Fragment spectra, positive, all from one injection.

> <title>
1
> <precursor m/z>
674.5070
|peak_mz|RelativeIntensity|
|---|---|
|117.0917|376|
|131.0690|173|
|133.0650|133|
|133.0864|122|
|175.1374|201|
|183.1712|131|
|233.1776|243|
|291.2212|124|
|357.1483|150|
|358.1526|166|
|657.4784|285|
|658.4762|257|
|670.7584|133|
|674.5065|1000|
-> Ion formula C33H72NO12+; adduct and structure open. A better scan would help confirm this. tR 319 s.

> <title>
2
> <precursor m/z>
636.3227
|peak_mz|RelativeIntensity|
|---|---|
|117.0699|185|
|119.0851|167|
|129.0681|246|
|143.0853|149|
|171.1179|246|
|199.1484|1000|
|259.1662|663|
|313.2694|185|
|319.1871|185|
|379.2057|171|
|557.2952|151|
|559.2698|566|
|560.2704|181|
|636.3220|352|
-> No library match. No confident formula. By mass alone: 143.0853 C11H11+, 119.0851 C9H11+, 117.0699 C9H9+. tR 316 s.

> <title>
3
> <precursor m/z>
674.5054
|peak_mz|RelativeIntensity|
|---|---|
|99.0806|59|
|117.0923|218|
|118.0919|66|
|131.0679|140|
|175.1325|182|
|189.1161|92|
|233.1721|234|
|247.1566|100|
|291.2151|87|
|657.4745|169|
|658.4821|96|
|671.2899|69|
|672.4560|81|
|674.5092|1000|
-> Ion formula C33H72NO12+; adduct and structure open. A better scan would help confirm this. tR 317 s.

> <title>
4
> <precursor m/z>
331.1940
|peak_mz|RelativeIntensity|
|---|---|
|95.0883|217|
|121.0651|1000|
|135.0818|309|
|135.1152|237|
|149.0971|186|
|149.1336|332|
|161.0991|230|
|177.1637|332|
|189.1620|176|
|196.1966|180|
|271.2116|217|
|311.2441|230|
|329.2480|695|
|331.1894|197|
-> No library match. No confident formula. By mass alone: 121.0651 C8H9O+. tR 320 s.

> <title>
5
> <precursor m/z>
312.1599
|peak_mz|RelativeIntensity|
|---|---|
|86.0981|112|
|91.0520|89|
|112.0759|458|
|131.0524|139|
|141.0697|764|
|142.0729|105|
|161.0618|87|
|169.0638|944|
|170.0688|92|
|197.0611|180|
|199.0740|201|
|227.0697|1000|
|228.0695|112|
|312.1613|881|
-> Tentatively Piperettine, O=C(C=CC=CC=Cc1ccc2c(c1)OCO2)N1CCCCC1 (C19H21NO3, [M+H]+). A better scan would help confirm this. tR 322 s.
Fragment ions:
112.0759 C6H10NO+
141.0697 C11H9+ (loss of C8H13NO3)
227.0697 C14H11O3+ (loss of C5H11N)
312.1613 C19H22NO3+ precursor
Structure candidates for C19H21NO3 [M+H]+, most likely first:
66% Piperettine, O=C(C=CC=CC=Cc1ccc2c(c1)OCO2)N1CCCCC1
34% other

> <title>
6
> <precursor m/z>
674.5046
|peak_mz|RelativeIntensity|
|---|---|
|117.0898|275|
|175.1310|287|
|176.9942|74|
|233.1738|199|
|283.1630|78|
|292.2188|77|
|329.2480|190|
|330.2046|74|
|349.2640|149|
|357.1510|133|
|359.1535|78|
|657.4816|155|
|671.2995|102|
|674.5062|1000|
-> Ion formula C33H72NO12+; adduct and structure open. A better scan would help confirm this. tR 316 s.

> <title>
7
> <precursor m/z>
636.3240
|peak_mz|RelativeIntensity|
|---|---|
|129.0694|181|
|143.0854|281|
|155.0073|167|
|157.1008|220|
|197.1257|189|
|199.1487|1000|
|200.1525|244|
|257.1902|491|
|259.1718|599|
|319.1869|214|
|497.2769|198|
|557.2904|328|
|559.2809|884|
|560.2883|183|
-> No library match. No confident formula. By mass alone: 157.1008 C12H13+, 143.0854 C11H11+, 129.0694 C10H9+. tR 317 s.

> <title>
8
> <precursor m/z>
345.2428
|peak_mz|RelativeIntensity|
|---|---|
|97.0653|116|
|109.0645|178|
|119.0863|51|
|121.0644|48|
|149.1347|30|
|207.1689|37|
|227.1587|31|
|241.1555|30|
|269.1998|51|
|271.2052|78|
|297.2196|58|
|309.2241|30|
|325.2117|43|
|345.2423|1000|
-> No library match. No confident formula. By mass alone: 97.0653 C6H9O+. tR 316 s.

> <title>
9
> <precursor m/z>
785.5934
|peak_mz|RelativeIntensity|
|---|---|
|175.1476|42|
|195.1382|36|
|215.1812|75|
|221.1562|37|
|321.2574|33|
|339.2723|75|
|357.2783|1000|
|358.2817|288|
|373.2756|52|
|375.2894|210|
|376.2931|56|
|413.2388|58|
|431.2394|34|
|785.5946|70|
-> Ion formula C48H81O8+; adduct and structure open. A better scan would help confirm this. tR 322 s.
Fragment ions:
175.1476 C13H19+
357.2783 C24H37O2+
373.2756 C24H37O3+
375.2894 C24H39O3+
785.5946 C48H81O8+ precursor

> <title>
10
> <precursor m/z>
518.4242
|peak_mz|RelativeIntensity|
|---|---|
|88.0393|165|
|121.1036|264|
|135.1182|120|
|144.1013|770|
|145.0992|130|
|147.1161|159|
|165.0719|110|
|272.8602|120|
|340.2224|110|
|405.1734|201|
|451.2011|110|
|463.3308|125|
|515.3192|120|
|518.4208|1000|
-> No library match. No confident formula. By mass alone: 88.0393 C3H6NO2+. tR 318 s.

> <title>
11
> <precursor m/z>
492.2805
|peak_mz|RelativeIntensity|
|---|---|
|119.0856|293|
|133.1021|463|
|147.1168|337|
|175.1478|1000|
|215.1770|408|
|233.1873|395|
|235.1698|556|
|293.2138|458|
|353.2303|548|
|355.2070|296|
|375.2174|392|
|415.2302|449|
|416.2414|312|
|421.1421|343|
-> Ion formula C23H42NO10+; adduct and structure open. tR 320 s.

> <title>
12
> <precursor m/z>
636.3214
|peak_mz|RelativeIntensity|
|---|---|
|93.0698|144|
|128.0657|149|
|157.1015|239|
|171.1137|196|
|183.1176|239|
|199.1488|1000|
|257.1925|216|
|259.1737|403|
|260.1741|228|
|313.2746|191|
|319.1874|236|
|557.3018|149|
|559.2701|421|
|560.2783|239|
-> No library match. No confident formula. By mass alone: 157.1015 C12H13+, 93.0698 C7H9+. tR 316 s.

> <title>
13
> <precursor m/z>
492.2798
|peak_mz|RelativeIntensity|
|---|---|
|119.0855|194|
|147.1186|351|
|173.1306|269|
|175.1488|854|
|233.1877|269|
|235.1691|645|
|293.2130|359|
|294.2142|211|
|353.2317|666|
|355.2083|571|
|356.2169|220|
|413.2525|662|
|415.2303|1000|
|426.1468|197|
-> Ion formula probably C23H42NO10+. A better scan would help confirm this. tR 319 s.

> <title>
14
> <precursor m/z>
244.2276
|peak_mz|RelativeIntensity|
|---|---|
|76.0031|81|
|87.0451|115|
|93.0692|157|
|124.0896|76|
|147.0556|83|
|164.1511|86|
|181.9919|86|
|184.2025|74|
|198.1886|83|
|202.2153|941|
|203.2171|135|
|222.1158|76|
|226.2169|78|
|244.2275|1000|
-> Ion formula C14H30NO2+; adduct and structure open. A better scan would help confirm this. tR 316 s.

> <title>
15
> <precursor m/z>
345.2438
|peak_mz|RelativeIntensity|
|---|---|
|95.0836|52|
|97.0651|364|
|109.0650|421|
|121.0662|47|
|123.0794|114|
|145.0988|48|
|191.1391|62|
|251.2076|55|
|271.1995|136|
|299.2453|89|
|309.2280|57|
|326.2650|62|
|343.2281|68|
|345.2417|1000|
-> Ion formula C22H33O3+; adduct and structure open. A better scan would help confirm this. tR 315 s.

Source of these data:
Species: Homo sapiens
MS platform: maXis
Study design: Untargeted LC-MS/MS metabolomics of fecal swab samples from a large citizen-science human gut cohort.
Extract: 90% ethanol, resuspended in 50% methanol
Material: feces
Dataset: AmericanGut3K dataset
Accession: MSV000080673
